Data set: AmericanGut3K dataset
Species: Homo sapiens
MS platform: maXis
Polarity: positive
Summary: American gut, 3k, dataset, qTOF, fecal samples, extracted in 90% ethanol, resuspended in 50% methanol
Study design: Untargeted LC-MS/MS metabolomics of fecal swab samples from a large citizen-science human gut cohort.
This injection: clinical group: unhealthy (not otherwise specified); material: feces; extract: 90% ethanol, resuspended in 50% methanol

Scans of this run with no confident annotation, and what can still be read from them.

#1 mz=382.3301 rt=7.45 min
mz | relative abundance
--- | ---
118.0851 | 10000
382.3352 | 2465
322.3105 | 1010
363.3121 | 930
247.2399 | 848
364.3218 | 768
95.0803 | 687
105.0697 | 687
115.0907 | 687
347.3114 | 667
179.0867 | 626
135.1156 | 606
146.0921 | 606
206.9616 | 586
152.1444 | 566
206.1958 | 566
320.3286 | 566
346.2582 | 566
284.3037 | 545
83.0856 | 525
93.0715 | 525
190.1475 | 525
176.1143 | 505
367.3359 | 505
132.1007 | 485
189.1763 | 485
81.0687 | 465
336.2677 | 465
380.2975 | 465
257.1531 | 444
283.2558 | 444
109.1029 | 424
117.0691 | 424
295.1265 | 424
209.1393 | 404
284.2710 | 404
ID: Tentatively the lipid FA 18:1 amide of valine (C23H43NO3, [M+H]+). (p = 0.58).
Annotated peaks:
m/z 81.0687 C6H9+
m/z 83.0856 C6H11+
m/z 105.0697 C8H9+
m/z 117.0691 C9H9+
m/z 118.0851 C5H12NO2+
m/z 132.1007 C6H14NO2+
m/z 135.1156 C10H15+
m/z 320.3286 C22H42N+ (CH2O3 lost)
m/z 322.3105 C21H40NO+ (C2H4O2 lost)
m/z 364.3218 C23H42NO2+ (H2O lost)

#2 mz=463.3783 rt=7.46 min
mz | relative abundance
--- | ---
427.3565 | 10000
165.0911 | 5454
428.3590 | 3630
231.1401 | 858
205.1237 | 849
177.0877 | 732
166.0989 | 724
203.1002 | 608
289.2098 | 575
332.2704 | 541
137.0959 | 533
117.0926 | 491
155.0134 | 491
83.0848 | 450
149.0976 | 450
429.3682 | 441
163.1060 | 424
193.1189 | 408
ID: Ion formula C29H51O4+; adduct and structure open. A better scan would help confirm this. (p = 0.95).
Annotated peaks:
m/z 83.0848 C6H11+
m/z 137.0959 C9H13O+
m/z 165.0911 C10H13O2+
m/z 427.3565 C29H47O2+ (2 H2O lost)

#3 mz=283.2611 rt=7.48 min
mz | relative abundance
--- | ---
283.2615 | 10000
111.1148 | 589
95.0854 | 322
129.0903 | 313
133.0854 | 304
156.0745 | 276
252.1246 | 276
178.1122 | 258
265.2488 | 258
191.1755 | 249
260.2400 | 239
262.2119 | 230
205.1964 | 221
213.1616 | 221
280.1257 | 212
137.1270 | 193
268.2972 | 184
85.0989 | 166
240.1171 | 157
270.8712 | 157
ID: Ion formula C18H35O2+; adduct and structure open. A better scan would help confirm this.

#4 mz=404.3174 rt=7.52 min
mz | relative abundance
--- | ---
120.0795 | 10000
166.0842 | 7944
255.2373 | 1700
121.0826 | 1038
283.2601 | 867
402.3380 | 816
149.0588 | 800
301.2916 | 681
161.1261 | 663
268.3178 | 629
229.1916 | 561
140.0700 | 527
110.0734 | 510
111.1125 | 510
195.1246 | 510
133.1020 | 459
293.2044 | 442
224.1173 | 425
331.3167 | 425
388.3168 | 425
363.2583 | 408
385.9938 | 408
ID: Ion formula C25H42NO3+; adduct and structure open. A better scan would help confirm this.

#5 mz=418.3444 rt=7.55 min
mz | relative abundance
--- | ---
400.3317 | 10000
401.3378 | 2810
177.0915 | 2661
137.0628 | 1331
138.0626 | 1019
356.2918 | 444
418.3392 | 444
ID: Best ion formula, uncertain: C25H44N3O2+. A better scan would help confirm this. (p = 0.78).
Annotated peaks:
m/z 400.3317 C25H42N3O+ (H2O lost)
m/z 418.3392 C25H44N3O2+ (precursor)

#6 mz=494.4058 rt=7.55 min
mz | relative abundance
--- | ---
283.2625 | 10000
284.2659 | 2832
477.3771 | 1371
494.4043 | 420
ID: Ion formula C26H56NO7+; adduct and structure open. Some main peaks are unassigned, so the spectrum may be mixed.

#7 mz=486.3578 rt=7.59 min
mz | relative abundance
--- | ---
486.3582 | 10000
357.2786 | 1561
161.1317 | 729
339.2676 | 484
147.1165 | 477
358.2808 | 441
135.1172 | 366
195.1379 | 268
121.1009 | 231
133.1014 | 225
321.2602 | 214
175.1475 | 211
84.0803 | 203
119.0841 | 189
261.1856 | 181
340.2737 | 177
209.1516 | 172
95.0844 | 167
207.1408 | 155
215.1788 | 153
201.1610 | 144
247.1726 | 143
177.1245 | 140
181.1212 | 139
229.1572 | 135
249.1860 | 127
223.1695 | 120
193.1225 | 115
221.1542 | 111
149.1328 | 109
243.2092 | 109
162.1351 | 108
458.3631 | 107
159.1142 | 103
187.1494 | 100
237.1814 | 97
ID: Best ion formula, uncertain: C30H48NO4+. A better scan would help confirm this. (p = 0.79).
Annotated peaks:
m/z 84.0803 C5H10N+
m/z 95.0844 C7H11+
m/z 121.1009 C9H13+
m/z 133.1014 C10H13+
m/z 135.1172 C10H15+
m/z 147.1165 C11H15+
m/z 149.1328 C11H17+
m/z 161.1317 C12H17+
m/z 175.1475 C13H19+
m/z 181.1212 C11H17O2+
m/z 193.1225 C12H17O2+
m/z 195.1379 C12H19O2+
m/z 215.1788 C16H23+
m/z 223.1695 C14H23O2+
m/z 229.1572 C16H21O+
m/z 243.2092 C18H27+
m/z 339.2676 C24H35O+
m/z 357.2786 C24H37O2+
m/z 458.3631 C29H48NO3+ (CO lost)
m/z 486.3582 C30H48NO4+ (precursor)

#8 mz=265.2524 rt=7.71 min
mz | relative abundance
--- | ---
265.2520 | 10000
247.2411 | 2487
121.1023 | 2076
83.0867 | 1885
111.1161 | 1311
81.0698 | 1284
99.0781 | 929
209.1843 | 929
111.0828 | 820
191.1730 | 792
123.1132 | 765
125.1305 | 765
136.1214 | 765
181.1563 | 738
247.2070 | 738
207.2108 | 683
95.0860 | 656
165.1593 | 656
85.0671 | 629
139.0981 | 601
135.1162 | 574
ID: Ion C18H33O+, likely [M+H]+ of C18H32O; structure open.

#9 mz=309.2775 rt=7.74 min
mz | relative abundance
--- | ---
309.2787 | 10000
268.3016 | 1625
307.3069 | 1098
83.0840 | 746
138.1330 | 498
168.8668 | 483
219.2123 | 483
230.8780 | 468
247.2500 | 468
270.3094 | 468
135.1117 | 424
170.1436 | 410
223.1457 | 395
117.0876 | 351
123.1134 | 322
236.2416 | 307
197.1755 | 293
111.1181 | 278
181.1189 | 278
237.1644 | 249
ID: Ion formula C20H37O2+; adduct and structure open. A better scan would help confirm this.

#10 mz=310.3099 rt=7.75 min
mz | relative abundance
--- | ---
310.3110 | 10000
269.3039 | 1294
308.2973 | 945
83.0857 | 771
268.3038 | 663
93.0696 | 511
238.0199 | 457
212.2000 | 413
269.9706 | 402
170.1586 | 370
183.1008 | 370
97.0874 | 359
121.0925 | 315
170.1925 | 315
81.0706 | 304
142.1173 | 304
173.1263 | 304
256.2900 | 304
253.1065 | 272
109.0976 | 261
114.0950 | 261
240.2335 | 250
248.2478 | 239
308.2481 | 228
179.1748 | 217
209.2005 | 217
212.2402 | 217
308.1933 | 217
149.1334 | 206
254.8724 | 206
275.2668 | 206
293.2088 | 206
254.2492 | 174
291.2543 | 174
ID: Best ion formula, uncertain: C20H40NO+.

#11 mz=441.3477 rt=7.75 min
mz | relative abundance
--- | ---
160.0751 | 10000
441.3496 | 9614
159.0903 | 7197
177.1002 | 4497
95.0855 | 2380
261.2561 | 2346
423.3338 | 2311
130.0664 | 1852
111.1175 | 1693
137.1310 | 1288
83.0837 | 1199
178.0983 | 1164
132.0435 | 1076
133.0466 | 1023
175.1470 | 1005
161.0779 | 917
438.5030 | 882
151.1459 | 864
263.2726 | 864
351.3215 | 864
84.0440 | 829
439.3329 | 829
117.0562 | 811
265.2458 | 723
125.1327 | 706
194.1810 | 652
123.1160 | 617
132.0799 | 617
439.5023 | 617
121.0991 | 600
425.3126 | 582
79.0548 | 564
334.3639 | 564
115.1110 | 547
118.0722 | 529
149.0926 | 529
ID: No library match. Formula: undetermined. Small ions: 132.0799 C9H10N+, 125.1327 C9H17+, 123.1160 C9H15+, 95.0855 C7H11+, 84.0440 C4H6NO+, 79.0548 C6H7+.

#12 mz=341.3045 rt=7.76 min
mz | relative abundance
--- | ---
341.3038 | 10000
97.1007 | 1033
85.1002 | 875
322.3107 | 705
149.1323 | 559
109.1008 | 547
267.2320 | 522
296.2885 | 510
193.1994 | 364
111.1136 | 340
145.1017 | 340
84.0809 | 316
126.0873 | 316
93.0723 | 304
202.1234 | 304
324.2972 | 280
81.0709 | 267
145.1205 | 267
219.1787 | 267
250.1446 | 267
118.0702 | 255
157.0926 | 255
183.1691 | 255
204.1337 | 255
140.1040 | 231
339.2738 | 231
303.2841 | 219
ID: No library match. Formula: undetermined. Small ions: 109.1008 C8H13+, 97.1007 C7H13+, 85.1002 C6H13+, 84.0809 C5H10N+.

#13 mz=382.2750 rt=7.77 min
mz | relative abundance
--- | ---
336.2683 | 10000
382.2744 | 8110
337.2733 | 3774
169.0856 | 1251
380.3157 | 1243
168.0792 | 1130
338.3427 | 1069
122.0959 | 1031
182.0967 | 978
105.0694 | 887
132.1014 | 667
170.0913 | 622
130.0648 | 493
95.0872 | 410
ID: Best ion formula, uncertain: C25H36NO2+. A better scan would help confirm this. (p = 0.87).
Annotated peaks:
m/z 105.0694 C8H9+
m/z 122.0959 C8H12N+
m/z 130.0648 C9H8N+
m/z 132.1014 C6H14NO2+
m/z 182.0967 C13H12N+
m/z 336.2683 C24H34N+ (CH2O2 lost)
m/z 382.2744 C25H36NO2+ (precursor)

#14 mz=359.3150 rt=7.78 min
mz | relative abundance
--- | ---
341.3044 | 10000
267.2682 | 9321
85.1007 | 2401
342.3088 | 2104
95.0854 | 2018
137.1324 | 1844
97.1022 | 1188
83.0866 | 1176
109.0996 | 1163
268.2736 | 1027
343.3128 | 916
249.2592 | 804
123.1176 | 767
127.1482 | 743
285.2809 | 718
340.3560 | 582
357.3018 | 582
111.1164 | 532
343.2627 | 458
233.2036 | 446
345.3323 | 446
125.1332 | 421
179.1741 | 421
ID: Ion formula C21H43O4+; adduct and structure open. A better scan would help confirm this. (p = 0.98).
Annotated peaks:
m/z 85.1007 C6H13+
m/z 95.0854 C7H11+
m/z 111.1164 C8H15+
m/z 127.1482 C9H19+
m/z 137.1324 C10H17+
m/z 267.2682 C18H35O+ (C3H8O3 lost)
m/z 341.3044 C21H41O3+ (H2O lost)

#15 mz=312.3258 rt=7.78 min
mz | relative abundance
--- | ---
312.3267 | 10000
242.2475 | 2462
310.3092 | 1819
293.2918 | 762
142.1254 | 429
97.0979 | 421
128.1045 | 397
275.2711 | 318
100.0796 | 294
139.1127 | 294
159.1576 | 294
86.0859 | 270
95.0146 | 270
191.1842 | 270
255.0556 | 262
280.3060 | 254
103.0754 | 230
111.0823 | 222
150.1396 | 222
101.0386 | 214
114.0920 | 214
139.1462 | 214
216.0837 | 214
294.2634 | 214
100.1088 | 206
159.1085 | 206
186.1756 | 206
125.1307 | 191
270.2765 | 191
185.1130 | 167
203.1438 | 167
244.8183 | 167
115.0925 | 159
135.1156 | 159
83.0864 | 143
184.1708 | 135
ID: Ion C20H42NO+, likely [M+H]+ of C20H41NO; structure open.
